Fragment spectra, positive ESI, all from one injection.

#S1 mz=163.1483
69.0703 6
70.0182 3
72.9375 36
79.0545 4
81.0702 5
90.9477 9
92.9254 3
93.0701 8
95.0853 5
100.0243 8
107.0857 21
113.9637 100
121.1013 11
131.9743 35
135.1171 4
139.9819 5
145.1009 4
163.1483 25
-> Ion formula probably C12H19+. This spectrum alone may not be enough to confirm it. Much of the strong signal is not assigned to this ion. Retention time: 5.7 min.

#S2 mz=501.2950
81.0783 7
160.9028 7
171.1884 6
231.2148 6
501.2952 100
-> Ion formula C24H47NaO7P+; adduct and structure open. This ion alone may not settle the call. Retention time: 6.3 min.

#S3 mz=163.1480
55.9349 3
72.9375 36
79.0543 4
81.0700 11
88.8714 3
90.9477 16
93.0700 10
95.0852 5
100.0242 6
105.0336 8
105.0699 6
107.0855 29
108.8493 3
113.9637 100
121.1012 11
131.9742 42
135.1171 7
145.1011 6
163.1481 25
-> Ion formula C12H19+; adduct and structure open. May be an in-source fragment. Much of the strong signal is not assigned to this ion. Retention time: 6.4 min.

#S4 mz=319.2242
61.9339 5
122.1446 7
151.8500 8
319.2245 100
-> Ion formula C18H32NaO3+; adduct and structure open. This ion alone may not settle the call. Retention time: 6.6 min.

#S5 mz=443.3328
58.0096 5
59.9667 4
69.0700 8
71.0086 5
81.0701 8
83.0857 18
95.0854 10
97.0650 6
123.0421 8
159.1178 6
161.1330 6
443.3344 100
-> Fragments with one fitting formula: 161.1330 C12H17+, 97.0650 C6H9O+, 95.0854 C7H11+, 83.0857 C6H11+, 81.0701 C6H9+, 69.0700 C5H9+. Retention time: 7.0 min.

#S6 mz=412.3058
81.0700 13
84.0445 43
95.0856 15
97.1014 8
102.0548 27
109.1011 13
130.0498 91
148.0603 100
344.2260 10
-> Tentatively the lipid FA 18:1 amide of glutamic acid (C23H41NO5, [M+H]+). Retention time: 7.1 min.
Peak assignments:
- 81.0700: C6H9+
- 84.0445: C4H6NO+
- 95.0856: C7H11+
- 97.1014: C7H13+
- 102.0548: C4H8NO2+
- 109.1011: C8H13+
- 130.0498: C5H8NO3+
- 148.0603: C5H10NO4+

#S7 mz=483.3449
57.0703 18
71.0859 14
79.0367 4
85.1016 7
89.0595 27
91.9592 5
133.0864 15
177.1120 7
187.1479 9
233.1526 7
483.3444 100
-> Ranked ion formulas (unconfirmed): C24H52O7P+ 0.56. The first would be C24H51O7P as [M+H]+. Assuming C24H52O7P+: fragments: 187.1479 C14H19+, 85.1016 C6H13+, 71.0859 C5H11+, 57.0703 C4H9+. Retention time: 7.2 min.

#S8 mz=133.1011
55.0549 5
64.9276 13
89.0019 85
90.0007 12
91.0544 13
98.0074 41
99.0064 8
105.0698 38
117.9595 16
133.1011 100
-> Ion formula C10H13+; adduct and structure open. Retention time: 8.0 min.

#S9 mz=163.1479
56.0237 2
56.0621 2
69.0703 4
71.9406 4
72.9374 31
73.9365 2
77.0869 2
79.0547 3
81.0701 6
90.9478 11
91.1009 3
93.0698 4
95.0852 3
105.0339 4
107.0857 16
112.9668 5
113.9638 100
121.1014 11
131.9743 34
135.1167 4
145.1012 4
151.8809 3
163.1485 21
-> Ion formula C12H19+; adduct and structure open. A better scan would help confirm this. Much of the strong signal is not assigned to this ion. Retention time: 8.0 min.

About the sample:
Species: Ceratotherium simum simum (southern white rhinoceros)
Instrument: Q Exactive
Sex: female
Setting: zoo
Extract: methanol-water (1:1)
Material: feces
Method: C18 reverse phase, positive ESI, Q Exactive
Health: healthy
Latitude and longitude as deposited: 32.88 N, 117.23 W
Dataset: SD Zoo - Rhino fecal samples 2019
Keywords: Rhino, fecal
